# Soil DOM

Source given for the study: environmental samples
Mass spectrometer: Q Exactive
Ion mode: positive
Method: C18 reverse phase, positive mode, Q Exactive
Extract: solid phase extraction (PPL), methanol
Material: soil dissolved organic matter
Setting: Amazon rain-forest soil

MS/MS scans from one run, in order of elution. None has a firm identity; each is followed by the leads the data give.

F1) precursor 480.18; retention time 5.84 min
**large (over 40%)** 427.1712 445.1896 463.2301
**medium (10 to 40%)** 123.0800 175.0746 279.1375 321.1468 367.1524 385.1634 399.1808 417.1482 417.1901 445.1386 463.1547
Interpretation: By mass alone: 123.0800 C8H11O+.

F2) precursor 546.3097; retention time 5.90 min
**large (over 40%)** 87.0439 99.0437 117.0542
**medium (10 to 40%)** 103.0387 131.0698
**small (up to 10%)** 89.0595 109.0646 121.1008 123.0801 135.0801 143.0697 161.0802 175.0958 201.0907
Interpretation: By mass alone: 131.0698 C6H11O3+, 117.0542 C5H9O3+, 103.0387 C4H7O3+, 99.0437 C5H7O2+, 87.0439 C4H7O2+.

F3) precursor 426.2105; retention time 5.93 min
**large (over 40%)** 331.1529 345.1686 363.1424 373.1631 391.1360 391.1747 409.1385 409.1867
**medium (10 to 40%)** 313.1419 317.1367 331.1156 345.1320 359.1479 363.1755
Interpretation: No annotation.

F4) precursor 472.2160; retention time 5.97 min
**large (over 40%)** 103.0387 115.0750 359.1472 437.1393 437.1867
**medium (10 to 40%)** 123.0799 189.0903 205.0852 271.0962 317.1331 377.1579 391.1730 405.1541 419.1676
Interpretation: By mass alone: 123.0799 C8H11O+, 115.0750 C6H11O2+, 103.0387 C4H7O3+.

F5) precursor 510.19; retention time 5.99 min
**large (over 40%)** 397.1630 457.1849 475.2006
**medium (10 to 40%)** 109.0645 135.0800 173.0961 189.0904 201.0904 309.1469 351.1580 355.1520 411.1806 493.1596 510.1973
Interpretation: By mass alone: 135.0800 C9H11O+, 109.0645 C7H9O+.

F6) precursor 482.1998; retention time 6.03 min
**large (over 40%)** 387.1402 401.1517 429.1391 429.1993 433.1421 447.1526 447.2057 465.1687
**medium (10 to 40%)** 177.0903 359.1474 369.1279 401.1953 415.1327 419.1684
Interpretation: Unknown.

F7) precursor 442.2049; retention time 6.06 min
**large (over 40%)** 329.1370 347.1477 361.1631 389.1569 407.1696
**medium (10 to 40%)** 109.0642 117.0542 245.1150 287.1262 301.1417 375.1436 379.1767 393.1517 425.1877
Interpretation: By mass alone: 117.0542 C5H9O3+, 109.0642 C7H9O+.

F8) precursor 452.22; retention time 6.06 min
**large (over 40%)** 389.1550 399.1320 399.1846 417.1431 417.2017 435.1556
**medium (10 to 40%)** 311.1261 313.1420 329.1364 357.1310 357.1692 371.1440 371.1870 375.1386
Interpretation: Unassigned.

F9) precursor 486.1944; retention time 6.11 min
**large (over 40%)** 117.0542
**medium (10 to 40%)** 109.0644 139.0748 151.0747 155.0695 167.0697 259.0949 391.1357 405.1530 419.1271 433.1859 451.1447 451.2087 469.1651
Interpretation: By mass alone: 167.0697 C9H11O3+, 155.0695 C8H11O3+, 139.0748 C8H11O2+, 117.0542 C5H9O3+, 109.0644 C7H9O+.

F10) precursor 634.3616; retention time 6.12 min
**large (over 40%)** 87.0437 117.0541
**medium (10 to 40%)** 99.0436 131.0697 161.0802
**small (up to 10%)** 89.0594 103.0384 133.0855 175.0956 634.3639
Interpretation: By mass alone: 161.0802 C7H13O4+, 131.0697 C6H11O3+, 117.0541 C5H9O3+, 99.0436 C5H7O2+, 87.0437 C4H7O2+.

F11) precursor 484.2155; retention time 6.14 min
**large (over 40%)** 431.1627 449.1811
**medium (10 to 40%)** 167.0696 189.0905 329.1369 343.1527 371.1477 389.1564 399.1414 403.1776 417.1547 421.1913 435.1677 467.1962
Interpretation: Not annotated.

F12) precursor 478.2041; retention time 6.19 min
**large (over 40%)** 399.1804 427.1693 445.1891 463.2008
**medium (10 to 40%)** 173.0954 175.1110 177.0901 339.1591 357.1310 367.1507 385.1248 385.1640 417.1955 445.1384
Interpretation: No confident match or formula.

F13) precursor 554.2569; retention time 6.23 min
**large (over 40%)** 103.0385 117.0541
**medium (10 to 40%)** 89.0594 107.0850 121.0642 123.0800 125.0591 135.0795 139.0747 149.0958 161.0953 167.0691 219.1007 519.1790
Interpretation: By mass alone: 149.0958 C10H13O+, 123.0800 C8H11O+, 117.0541 C5H9O3+, 107.0850 C8H11+, 103.0385 C4H7O3+.

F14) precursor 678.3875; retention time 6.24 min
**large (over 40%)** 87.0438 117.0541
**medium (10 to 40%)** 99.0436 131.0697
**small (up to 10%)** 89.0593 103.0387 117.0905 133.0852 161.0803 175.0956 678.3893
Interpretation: By mass alone: 161.0803 C7H13O4+, 131.0697 C6H11O3+, 117.0541 C5H9O3+, 99.0436 C5H7O2+, 87.0438 C4H7O2+.

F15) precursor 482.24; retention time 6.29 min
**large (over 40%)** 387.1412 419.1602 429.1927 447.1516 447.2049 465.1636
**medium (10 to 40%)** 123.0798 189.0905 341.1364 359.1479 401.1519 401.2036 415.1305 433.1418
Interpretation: By mass alone: 123.0798 C8H11O+.

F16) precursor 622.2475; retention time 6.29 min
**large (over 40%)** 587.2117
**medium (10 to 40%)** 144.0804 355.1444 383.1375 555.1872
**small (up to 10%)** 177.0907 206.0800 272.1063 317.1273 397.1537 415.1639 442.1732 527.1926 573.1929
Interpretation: By mass alone: 144.0804 C10H10N+.

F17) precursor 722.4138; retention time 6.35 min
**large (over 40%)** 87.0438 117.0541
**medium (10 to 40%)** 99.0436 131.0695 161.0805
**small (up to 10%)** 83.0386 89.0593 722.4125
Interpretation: By mass alone: 161.0805 C7H13O4+, 131.0695 C6H11O3+, 117.0541 C5H9O3+, 99.0436 C5H7O2+, 87.0438 C4H7O2+.

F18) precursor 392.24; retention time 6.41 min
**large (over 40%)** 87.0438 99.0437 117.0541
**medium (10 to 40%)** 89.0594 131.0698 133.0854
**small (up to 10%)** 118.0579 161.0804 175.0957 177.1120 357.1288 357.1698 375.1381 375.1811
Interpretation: By mass alone: 131.0698 C6H11O3+, 117.0541 C5H9O3+, 99.0437 C5H7O2+, 89.0594 C4H9O2+, 87.0438 C4H7O2+.

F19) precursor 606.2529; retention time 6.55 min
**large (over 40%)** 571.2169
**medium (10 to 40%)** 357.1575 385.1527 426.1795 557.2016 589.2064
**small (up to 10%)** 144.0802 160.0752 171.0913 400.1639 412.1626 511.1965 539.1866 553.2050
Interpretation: By mass alone: 171.0913 C11H11N2+, 144.0802 C10H10N+.

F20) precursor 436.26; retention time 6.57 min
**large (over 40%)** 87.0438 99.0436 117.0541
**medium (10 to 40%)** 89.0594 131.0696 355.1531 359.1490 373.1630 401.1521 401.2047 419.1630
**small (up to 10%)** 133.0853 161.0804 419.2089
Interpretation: By mass alone: 131.0696 C6H11O3+, 117.0541 C5H9O3+, 99.0436 C5H7O2+, 89.0594 C4H9O2+, 87.0438 C4H7O2+.

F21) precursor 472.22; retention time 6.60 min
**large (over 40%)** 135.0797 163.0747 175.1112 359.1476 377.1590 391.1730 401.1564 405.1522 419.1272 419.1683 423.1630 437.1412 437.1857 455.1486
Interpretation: By mass alone: 135.0797 C9H11O+.

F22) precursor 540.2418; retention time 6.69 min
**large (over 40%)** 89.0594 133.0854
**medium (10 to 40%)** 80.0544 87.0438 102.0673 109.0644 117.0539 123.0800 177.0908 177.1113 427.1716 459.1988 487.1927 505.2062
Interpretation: By mass alone: 133.0854 C6H13O3+, 117.0539 C5H9O3+, 109.0644 C7H9O+, 89.0594 C4H9O2+, 87.0438 C4H7O2+.

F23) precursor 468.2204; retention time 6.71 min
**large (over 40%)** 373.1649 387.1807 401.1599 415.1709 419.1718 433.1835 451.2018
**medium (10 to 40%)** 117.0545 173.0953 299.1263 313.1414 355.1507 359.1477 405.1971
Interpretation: By mass alone: 117.0545 C5H9O3+.

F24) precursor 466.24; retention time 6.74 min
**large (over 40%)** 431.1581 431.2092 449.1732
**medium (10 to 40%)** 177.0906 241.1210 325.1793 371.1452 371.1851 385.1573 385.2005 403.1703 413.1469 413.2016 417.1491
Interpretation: Unassigned.

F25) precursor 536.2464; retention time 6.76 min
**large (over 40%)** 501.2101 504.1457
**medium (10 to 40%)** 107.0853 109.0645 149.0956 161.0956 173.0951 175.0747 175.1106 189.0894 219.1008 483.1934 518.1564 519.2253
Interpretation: By mass alone: 149.0956 C10H13O+, 109.0645 C7H9O+, 107.0853 C8H11+.

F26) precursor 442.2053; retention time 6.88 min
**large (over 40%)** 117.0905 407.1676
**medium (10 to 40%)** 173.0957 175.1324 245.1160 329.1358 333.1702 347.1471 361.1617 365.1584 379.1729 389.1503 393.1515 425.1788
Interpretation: By mass alone: 117.0905 C6H13O2+.

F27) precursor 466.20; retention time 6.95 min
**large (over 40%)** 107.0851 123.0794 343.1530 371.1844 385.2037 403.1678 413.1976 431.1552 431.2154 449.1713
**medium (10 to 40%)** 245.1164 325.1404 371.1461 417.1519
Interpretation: Likely calcium adduct ion: CaC18H38N2O7S+. Confidence 0.51.

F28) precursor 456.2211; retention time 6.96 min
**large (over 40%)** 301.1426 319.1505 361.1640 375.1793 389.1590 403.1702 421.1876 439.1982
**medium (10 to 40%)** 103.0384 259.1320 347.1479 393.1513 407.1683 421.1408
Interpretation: By mass alone: 103.0384 C4H7O3+.

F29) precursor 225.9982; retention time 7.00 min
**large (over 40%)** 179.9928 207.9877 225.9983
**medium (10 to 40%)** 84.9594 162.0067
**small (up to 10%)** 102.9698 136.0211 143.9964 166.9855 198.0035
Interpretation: Unassigned.
